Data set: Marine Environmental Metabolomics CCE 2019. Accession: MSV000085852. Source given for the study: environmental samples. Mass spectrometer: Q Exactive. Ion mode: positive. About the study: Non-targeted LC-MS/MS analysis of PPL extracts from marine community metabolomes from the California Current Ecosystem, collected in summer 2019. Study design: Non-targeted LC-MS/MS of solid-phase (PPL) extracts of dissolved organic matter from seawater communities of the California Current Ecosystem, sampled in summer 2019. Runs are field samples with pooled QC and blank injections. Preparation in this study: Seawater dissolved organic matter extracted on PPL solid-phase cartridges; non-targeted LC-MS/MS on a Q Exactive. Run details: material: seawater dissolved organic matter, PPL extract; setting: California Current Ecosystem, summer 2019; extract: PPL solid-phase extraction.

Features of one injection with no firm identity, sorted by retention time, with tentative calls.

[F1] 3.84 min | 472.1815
1. 437.1482:100
2. 419.1342:87 C21H23O9+ loss of 2 H2O + NH3
3. 391.1414:80
4. 373.1274:65
5. 359.1127:53 C19H19O7+ loss of C2H11NO4
6. 355.1179:45 C20H19O6+ loss of CH11NO5
7. 377.1249:43 C19H21O8+ loss of C2H9NO3
8. 345.1337:42 C19H21O6+ loss of C2H9NO5
9. 455.1632:41
10. 331.1175:40 C18H19O6+ loss of C3H11NO5
11. 401.1184:39
12. 405.1217:37
13. 409.1566:36
14. 257.1170:35 C16H17O3+
15. 313.1066:35 C18H17O5+ loss of C3H13NO6
16. 271.0972:34
17. 327.1235:33 C19H19O5+ loss of C2H11NO6
18. 285.1126:32
19. 391.1001:31
20. 111.0443:29 C6H7O2+
21. 299.1275:29 C18H19O4+ loss of C3H11NO7
22. 127.0395:28 C6H7O3+
23. 269.1171:28
24. 349.1284:28 C18H21O7+ loss of C3H9NO4
25. 281.1174:28 C18H17O3+ loss of C3H13NO8
26. 83.0497:27 C5H7O+
27. 341.1020:25 C19H17O6+ loss of C2H13NO5
28. 373.1661:25
29. 401.1616:25
30. 227.1067:25 C15H15O2+
31. 241.1236:24 C16H17O2+
32. 317.1022:24
33. 199.1119:24 C14H15O+
34. 189.0906:23 C12H13O2+
35. 257.0811:23 C15H13O4+
36. 273.1130:23 C16H17O4+ loss of C5H13NO7
Identity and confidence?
Likely formula C21H26O11 ([M+NH4]+, ion C21H30NO11+). Estimated probability 0.96.

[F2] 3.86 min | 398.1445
1. 363.1457:100
2. 363.1076:93 C18H19O8+ loss of H2O + NH3
3. 345.1341:85
4. 381.1578:81
5. 317.1389:75
6. 380.1316:73
7. 381.1187:72 C18H21O9+ loss of NH3
8. 335.1129:54 C17H19O7+ loss of CH5NO2
9. 299.1284:52
10. 317.1022:49 C17H17O6+ loss of CH7NO3
11. 398.1442:42 precursor
12. 366.1197:40 C17H20NO8+ loss of CH4O
13. 335.1499:38
14. 271.1313:38
15. 345.0965:37 C18H17O7+ loss of 2 H2O + NH3
16. 320.1152:35
17. 303.1232:35 C17H19O5+ loss of CH5NO4
18. 327.1237:35
19. 334.1311:34
20. 229.0865:31 C14H13O3+ loss of C4H11NO6
21. 257.1173:30 C16H17O3+ loss of C2H7NO6
22. 289.1075:29 C16H17O5+ loss of C2H7NO4
23. 271.1008:28
24. 362.1239:28 C18H20NO7+ loss of 2 H2O
25. 243.1013:27 C15H15O3+ loss of C3H9NO6
26. 185.0961:27 C13H13O+
27. 338.1247:27 C16H20NO7+ loss of C2H4O2
28. 229.1223:26 C15H17O2+ loss of C3H7NO7
29. 213.0920:25 C14H13O2+ loss of C4H11NO7
30. 285.1126:25 C17H17O4+ loss of CH7NO5
31. 348.1102:25
32. 227.1062:25 C15H15O2+ loss of C3H9NO7
33. 380.1723:24
34. 302.1050:24
35. 352.1399:24 C17H22NO7+ loss of CH2O2
36. 299.0914:23 C17H15O5+ loss of CH9NO4
Annotation?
The ion is C18H24NO9+. Estimated probability 0.95.

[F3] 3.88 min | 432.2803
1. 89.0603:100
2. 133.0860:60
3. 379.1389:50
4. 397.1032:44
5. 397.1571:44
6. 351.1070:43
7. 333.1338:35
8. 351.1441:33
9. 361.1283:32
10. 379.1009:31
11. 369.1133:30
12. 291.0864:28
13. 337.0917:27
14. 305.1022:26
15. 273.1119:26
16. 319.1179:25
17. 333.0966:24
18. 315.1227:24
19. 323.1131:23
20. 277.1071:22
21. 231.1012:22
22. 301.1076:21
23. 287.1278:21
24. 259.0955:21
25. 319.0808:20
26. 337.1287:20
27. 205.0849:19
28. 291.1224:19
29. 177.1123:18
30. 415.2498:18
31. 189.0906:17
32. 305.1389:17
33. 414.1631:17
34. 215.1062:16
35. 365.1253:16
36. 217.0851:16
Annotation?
Likely Nonaethylene glycol, OCCOCCOCCOCCOCCOCCOCCOCCOCCO or a close isomer (C18H38O10, [M+NH4]+). Much of the strong signal is not assigned to this ion.

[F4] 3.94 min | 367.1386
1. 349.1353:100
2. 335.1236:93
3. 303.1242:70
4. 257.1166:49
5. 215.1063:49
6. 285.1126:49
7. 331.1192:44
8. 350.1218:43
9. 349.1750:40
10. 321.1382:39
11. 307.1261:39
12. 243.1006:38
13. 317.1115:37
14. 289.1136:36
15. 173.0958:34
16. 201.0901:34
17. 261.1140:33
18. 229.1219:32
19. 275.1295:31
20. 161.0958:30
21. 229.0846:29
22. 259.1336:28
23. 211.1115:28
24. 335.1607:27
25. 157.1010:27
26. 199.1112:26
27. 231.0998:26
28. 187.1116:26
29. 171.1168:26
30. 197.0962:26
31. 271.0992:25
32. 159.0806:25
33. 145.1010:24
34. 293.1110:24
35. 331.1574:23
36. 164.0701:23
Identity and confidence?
Mass differences fit 2 H2O to 331.1192, CH2O2 + H2O to 303.1242. Fragments with one fitting formula: 171.1168 C13H15+, 157.1010 C12H13+, 145.1010 C11H13+. No formula scored well. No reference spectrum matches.

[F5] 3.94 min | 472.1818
1. 419.1320:100
2. 437.1447:96 C21H25O10+ loss of H2O + NH3
3. 391.1406:80 C20H23O8+ loss of CH7NO3
4. 373.1281:65 C20H21O7+ loss of CH9NO4
5. 401.1190:46
6. 331.1172:43 C18H19O6+ loss of C3H11NO5
7. 313.1074:38 C18H17O5+ loss of C3H13NO6
8. 359.1130:37 C19H19O7+ loss of C2H11NO4
9. 409.1561:37
10. 345.1335:36 C19H21O6+ loss of C2H9NO5
11. 327.1231:35 C19H19O5+ loss of C2H11NO6
12. 111.0444:33 C6H7O2+
13. 299.1282:31 C18H19O4+ loss of C3H11NO7
14. 377.1243:31 C19H21O8+ loss of C2H9NO3
15. 285.1122:29
16. 257.1173:28 C16H17O3+
17. 355.1168:27
18. 303.1234:27 C17H19O5+ loss of C4H11NO6
19. 455.1626:26
20. 423.1328:24
21. 287.1285:24 C17H19O4+ loss of C4H11NO7
22. 83.0498:24 C5H7O+
23. 201.0904:24
24. 391.0999:23
25. 341.1010:23
26. 395.1382:23
27. 175.0755:23 C11H11O2+
28. 289.1073:22 C16H17O5+ loss of C5H13NO6
29. 241.1232:22 C16H17O2+
30. 373.1670:22
31. 355.1528:22
32. 127.0393:22 C6H7O3+
33. 387.1064:22
34. 227.1073:21 C15H15O2+
35. 317.1024:21
36. 243.1018:21 C15H15O3+
What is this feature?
Likely formula C21H26O11 ([M+NH4]+, ion C21H30NO11+). Estimated probability 0.95.

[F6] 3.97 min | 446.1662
1. 411.1225:100
2. 365.1233:89 C18H21O8+ loss of CH7NO3
3. 393.1171:82
4. 347.1122:68 C18H19O7+ loss of CH9NO4
5. 393.1555:62
6. 333.0970:61 C17H17O7+ loss of C2H11NO4
7. 383.1323:56
8. 351.1075:52 C17H19O8+ loss of C2H9NO3
9. 347.1500:50
10. 305.1027:47 C16H17O6+ loss of C3H11NO5
11. 375.1471:45
12. 379.0999:43
13. 319.1177:42 C17H19O6+ loss of C2H9NO5
14. 287.0916:41 C16H15O5+ loss of C3H13NO6
15. 277.1075:40 C15H17O5+ loss of C4H11NO6
16. 301.1078:37 C17H17O5+ loss of C2H11NO6
17. 411.1688:37
18. 243.1018:35 C15H15O3+
19. 259.0954:35
20. 323.1125:34 C16H19O7+ loss of C3H9NO4
21. 375.1022:34
22. 397.1124:34 C18H21O10+ loss of CH7NO
23. 273.1123:33 C16H17O4+ loss of C3H11NO7
24. 217.0854:33 C13H13O3+
25. 315.0864:31 C17H15O6+ loss of C2H13NO5
26. 333.1341:30 C18H21O6+ loss of CH7NO5
27. 337.1280:29 C17H21O7+ loss of C2H7NO4
28. 329.1389:29
29. 365.1602:29
30. 247.0965:28 C14H15O4+ loss of C5H13NO7
31. 231.1014:28 C14H15O3+
32. 315.1234:27 C18H19O5+ loss of CH9NO6
33. 428.1891:27
34. 245.0798:26
35. 205.0854:25 C12H13O3+
36. 201.0910:25 C13H13O2+
What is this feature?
Tentative composition C19H28NO11+. Estimated probability 0.69.

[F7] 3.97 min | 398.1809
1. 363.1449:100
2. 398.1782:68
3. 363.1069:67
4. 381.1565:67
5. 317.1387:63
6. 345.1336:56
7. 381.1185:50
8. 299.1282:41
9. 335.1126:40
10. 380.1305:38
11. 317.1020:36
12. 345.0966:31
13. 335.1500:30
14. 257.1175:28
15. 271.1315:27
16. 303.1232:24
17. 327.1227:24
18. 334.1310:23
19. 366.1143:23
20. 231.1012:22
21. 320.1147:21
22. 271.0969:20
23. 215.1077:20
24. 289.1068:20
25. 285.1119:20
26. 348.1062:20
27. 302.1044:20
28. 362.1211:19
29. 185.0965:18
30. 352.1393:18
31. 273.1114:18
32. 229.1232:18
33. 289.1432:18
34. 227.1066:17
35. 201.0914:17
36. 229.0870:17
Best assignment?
Mass differences fit NH3 to 381.1565, H2O + NH3 to 363.1449, C2H6O to 352.1393. No formula scored well. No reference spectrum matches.

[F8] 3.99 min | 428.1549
1. 393.1176:100 C19H21O9+ loss of H2O + NH3
2. 393.1561:84
3. 375.1448:80
4. 347.1124:69 C18H19O7+ loss of CH7NO3
5. 365.1209:61
6. 375.1067:59
7. 347.1498:58
8. 411.1199:57
9. 329.1391:53
10. 301.1075:41 C17H17O5+ loss of C2H9NO5
11. 411.1687:39
12. 333.0974:39 C17H17O7+ loss of C2H9NO3
13. 357.1339:38
14. 319.1184:37 C17H19O6+ loss of C2H7NO4
15. 287.0919:34 C16H15O5+ loss of C3H11NO5
16. 329.1020:33 C18H17O6+ loss of CH9NO4
17. 315.1228:32 C18H19O5+ loss of CH7NO5
18. 257.1176:31 C16H17O3+ loss of C3H9NO7
19. 287.1283:29 C17H19O4+ loss of C2H7NO6
20. 227.1063:29 C15H15O2+
21. 311.1283:29
22. 301.1440:29 C18H21O4+ loss of CH5NO6
23. 269.1180:28 C17H17O3+ loss of C2H9NO7
24. 83.0498:28 C5H7O+
25. 273.1129:28 C16H17O4+ loss of C3H9NO6
26. 169.0497:27 C8H9O4+
27. 333.1348:27 C18H21O6+ loss of CH5NO4
28. 201.0907:27 C13H13O2+
29. 315.0859:26 C17H15O6+ loss of C2H11NO4
30. 241.1222:26 C16H17O2+ loss of C3H9NO8
31. 193.0494:26 C10H9O4+
32. 243.1018:25 C15H15O3+ loss of C4H11NO7
33. 379.0991:25
34. 215.1062:25 C14H15O2+
35. 255.1025:25 C16H15O3+ loss of C3H11NO7
36. 285.1128:25 C17H17O4+ loss of C2H9NO6
Annotation?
Likely formula C19H22O10 ([M+NH4]+, ion C19H26NO10+). Estimated probability 0.90.

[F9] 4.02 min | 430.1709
1. 395.1327:100
2. 377.1229:80 C19H21O8+ loss of 2 H2O + NH3
3. 349.1285:79 C18H21O7+ loss of CH7NO3
4. 331.1180:56 C18H19O6+ loss of CH9NO4
5. 367.1394:50 C18H23O8+ loss of CH5NO2
6. 413.1433:45
7. 335.1129:44 C17H19O7+ loss of C2H9NO3
8. 303.1228:40 C17H19O5+ loss of C2H9NO5
9. 317.1022:38 C17H17O6+ loss of C2H11NO4
10. 289.1078:34 C16H17O5+ loss of C3H11NO5
11. 377.1618:34
12. 271.0970:31 C16H15O4+ loss of C3H13NO6
13. 363.1076:30 C18H19O8+ loss of CH9NO2
14. 243.1012:27
15. 285.1124:27 C17H17O4+ loss of C2H11NO6
16. 359.1117:27
17. 331.1548:26
18. 430.1665:25 precursor
19. 313.1076:22 C18H17O5+ loss of CH11NO5
20. 353.1231:22 C17H21O8+ loss of C2H7NO2
21. 359.1498:22
22. 275.0923:21
23. 229.0863:21 C14H13O3+
24. 215.1070:21 C14H15O2+
25. 349.1659:20
26. 307.1182:20 C16H19O6+ loss of C3H9NO4
27. 381.1184:20 C18H21O9+ loss of CH7NO
28. 321.1335:20 C17H21O6+ loss of C2H7NO4
29. 287.1284:20 C17H19O4+ loss of C2H9NO6
30. 227.1068:19 C15H15O2+
31. 261.1117:19 C15H17O4+ loss of C4H11NO6
32. 257.1176:19 C16H17O3+ loss of C3H11NO7
33. 201.0913:19 C13H13O2+
34. 189.0908:19 C12H13O2+
35. 273.1128:19 C16H17O4+ loss of C3H11NO6
36. 245.1177:19 C15H17O3+ loss of C4H11NO7
What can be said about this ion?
Likely formula C19H24O10 ([M+NH4]+, ion C19H28NO10+). Estimated probability 0.97.

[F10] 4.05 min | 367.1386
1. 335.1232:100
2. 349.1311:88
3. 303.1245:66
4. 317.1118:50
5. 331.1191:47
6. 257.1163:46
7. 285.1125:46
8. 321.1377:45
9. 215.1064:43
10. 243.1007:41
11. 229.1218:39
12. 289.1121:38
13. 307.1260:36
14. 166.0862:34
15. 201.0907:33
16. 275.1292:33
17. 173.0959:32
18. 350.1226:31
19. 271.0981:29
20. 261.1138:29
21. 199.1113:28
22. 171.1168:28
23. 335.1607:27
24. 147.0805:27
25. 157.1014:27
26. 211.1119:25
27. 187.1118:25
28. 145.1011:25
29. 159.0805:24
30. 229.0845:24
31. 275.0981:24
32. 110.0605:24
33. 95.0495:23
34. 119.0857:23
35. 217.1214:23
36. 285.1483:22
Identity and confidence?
Mass differences fit 2 H2O to 331.1191, CH2O2 + H2O to 303.1245. Fragments with one fitting formula: 171.1168 C13H15+, 157.1014 C12H13+, 145.1011 C11H13+, 119.0857 C9H11+, 110.0605 C6H8NO+, 95.0495 C6H7O+. No formula scored well. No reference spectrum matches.

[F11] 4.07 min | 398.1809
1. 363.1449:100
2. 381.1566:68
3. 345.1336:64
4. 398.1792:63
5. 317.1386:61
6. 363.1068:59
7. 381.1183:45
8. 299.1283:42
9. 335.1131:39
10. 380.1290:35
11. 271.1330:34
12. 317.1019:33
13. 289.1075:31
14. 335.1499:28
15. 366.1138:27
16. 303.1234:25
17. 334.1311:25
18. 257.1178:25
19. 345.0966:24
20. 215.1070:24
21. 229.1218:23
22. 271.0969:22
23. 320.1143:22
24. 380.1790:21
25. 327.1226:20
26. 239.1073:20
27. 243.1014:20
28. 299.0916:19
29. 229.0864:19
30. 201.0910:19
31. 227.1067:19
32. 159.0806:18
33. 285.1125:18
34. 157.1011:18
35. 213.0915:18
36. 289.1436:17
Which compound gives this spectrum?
Mass differences fit H2O + NH3 to 363.1449. Candidate ion formulas, none certain: C19H28NO8+ (score 0.80, explains 68%). Top candidate: [M+NH4]+ of C19H24O8. Assuming C19H28NO8+: main product ions: 381.1566 C19H25O8+, 363.1449 C19H23O7+, 345.1336 C19H21O6+, 335.1499 C18H23O6+, 335.1131 C17H19O7+, 327.1226 C19H19O5+, 320.1143 C16H18NO6+, 317.1386 C18H21O5+, 317.1019 C17H17O6+, 303.1234 C17H19O5+, 299.1283 C18H19O4+, 299.0916 C17H15O5+, 289.1436 C17H21O4+, 289.1075 C16H17O5+, 285.1125 C17H17O4+, 271.1330 C17H19O3+, 271.0969 C16H15O4+, 257.1178 C16H17O3+, 239.1073 C16H15O2+, 229.1218 C15H17O2+, 215.1070 C14H15O2+, 213.0915 C14H13O2+, 201.0910 C13H13O2+, 159.0806 C11H11O+, 157.1011 C12H13+. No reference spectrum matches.

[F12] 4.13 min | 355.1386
1. 337.1320:100
2. 231.1010:92
3. 291.1235:79 C16H19O5+ loss of CH2O2 + H2O
4. 319.1182:75 C17H19O6+ loss of 2 H2O
5. 338.1256:74
6. 189.0909:72 C12H13O2+ loss of C5H10O6
7. 273.1125:67 C16H17O4+ loss of CH6O4
8. 323.1228:61
9. 245.1166:60
10. 203.1065:57 C13H15O2+ loss of C4H8O6
11. 259.0948:56
12. 173.0961:52
13. 277.1091:52
14. 220.0967:50
15. 309.1354:49
16. 213.0909:47 C14H13O2+ loss of C3H10O6
17. 161.0961:47 C11H13O+ loss of C6H10O7
18. 185.0958:45 C13H13O+ loss of C4H10O7
19. 119.0857:43 C9H11+
20. 177.0905:43 C11H13O2+ loss of C6H10O6
21. 217.0846:43
22. 187.1121:43 C13H15O+ loss of C4H8O7
23. 229.1222:42 C15H17O2+ loss of C2H6O6
24. 249.1097:42
25. 157.1013:41 C12H13+ loss of C5H10O8
26. 217.1215:41
27. 320.1160:41
28. 227.1069:39 C15H15O2+ loss of C2H8O6
29. 145.1012:39 C11H13+
30. 159.0804:38 C11H11O+ loss of C6H12O7
31. 175.0752:37 C11H11O2+ loss of C6H12O6
32. 175.1118:37 C12H15O+ loss of C5H8O7
33. 295.1251:37
34. 201.0913:35 C13H13O2+ loss of C4H10O6
35. 301.1068:35 C17H17O5+ loss of 3 H2O
36. 109.0652:35 C7H9O+
Annotation?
Likely formula C17H22O8 ([M+H]+, ion C17H23O8+). Estimated probability 0.91.

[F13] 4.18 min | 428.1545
1. 393.1171:100
2. 393.1554:88
3. 375.1441:84
4. 347.1495:72
5. 365.1211:65
6. 347.1121:62 C18H19O7+ loss of CH7NO3
7. 101.0601:61 C5H9O2+
8. 411.1194:58
9. 329.1385:57
10. 375.1062:49
11. 411.1684:36
12. 315.1229:36 C18H19O5+ loss of CH7NO5
13. 319.1174:35 C17H19O6+ loss of C2H7NO4
14. 357.1334:34
15. 287.1279:34 C17H19O4+ loss of C2H7NO6
16. 99.0445:34 C5H7O2+
17. 273.1125:33 C16H17O4+ loss of C3H9NO6
18. 287.0914:33 C16H15O5+ loss of C3H11NO5
19. 333.0969:33 C17H17O7+ loss of C2H9NO3
20. 301.1069:32 C17H17O5+ loss of C2H9NO5
21. 329.1016:32 C18H17O6+ loss of CH9NO4
22. 269.1172:32 C17H17O3+ loss of C2H9NO7
23. 301.1432:31 C18H21O4+ loss of CH5NO6
24. 227.1066:30 C15H15O2+
25. 333.1333:30 C18H21O6+ loss of CH5NO4
26. 241.1223:28 C16H17O2+ loss of C3H9NO8
27. 259.0964:27 C15H15O4+ loss of C4H11NO6
28. 255.1018:26 C16H15O3+ loss of C3H11NO7
29. 305.1021:25 C16H17O6+ loss of C3H9NO4
30. 311.1278:24
31. 361.0893:24
32. 215.1063:24 C14H15O2+
33. 111.0443:23 C6H7O2+
34. 259.1325:23 C16H19O3+ loss of C3H7NO7
35. 351.1054:23
36. 113.0235:23 C5H5O3+
What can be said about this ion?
Likely formula C19H22O10 ([M+NH4]+, ion C19H26NO10+). Estimated probability 0.96.

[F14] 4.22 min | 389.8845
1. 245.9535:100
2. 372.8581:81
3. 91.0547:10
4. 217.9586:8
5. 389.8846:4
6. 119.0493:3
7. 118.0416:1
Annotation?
Mass differences fit NH3 to 372.8581. Fragments with one fitting formula: 91.0547 C7H7+. No formula scored well. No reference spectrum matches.

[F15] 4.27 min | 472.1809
1. 437.1428:100
2. 419.1284:84
3. 391.1396:70 C20H23O8+ loss of CH7NO3
4. 359.1129:51 C19H19O7+ loss of C2H11NO4
5. 373.1246:44
6. 405.1189:43 C20H21O9+ loss of CH9NO2
7. 331.1183:42 C18H19O6+ loss of C3H11NO5
8. 377.1234:42 C19H21O8+ loss of C2H9NO3
9. 409.1520:42
10. 285.1127:40
11. 313.1075:40 C18H17O5+ loss of C3H13NO6
12. 345.1339:35 C19H21O6+ loss of C2H9NO5
13. 455.1538:34
14. 327.1231:33 C19H19O5+ loss of C2H11NO6
15. 395.1344:29 C19H23O9+ loss of C2H7NO2
16. 423.1327:29
17. 315.1231:26 C18H19O5+ loss of C3H11NO6
18. 303.1235:26 C17H19O5+ loss of C4H11NO6
19. 401.1673:26 C18H27NO9+•
20. 227.1072:25 C15H15O2+
21. 299.1283:25 C18H19O4+ loss of C3H11NO7
22. 243.1018:25 C15H15O3+
23. 355.1178:25 C20H19O6+ loss of CH11NO5
24. 363.1461:24
25. 269.1176:24
26. 349.1289:23 C18H21O7+ loss of C3H9NO4
27. 215.1067:23 C14H15O2+
28. 341.1023:23 C19H17O6+ loss of C2H13NO5
29. 271.1019:22 C9H19O9+
30. 401.1163:22
31. 419.1761:22
32. 299.0914:22
33. 283.1331:22 C18H19O3+ loss of C3H11NO8
34. 225.0930:22
35. 387.1075:21 C20H19O8+ loss of CH11NO3
36. 241.1219:21 C16H17O2+
What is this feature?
The ion is C21H30NO11+. Estimated probability 1.00.

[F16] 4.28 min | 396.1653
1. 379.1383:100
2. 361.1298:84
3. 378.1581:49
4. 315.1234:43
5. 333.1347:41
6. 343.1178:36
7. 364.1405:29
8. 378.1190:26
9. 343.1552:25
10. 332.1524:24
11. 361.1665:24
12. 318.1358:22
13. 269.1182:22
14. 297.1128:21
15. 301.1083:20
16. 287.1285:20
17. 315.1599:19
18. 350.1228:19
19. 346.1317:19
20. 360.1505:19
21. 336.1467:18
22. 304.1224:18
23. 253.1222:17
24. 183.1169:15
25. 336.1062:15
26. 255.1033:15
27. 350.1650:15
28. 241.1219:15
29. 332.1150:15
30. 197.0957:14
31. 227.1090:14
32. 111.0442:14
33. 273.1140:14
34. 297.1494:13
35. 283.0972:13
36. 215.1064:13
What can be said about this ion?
Mass differences fit CH4O to 364.1405, H2O + NH3 to 361.1298. Fragments with one fitting formula: 111.0442 C6H7O2+. No formula scored well. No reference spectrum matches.
